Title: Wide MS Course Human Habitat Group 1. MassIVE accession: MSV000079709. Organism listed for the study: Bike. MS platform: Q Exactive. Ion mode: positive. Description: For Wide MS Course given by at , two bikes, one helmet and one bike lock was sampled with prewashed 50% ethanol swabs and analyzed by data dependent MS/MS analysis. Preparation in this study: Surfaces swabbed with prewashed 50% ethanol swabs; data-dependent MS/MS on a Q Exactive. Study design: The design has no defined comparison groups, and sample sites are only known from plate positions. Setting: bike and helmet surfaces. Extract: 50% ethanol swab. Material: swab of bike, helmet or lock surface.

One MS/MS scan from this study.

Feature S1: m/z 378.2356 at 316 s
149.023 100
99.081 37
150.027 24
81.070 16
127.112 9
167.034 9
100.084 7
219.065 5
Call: By mass alone: 127.112 C8H15O+, 99.081 C6H11O+, 81.070 C6H9+.
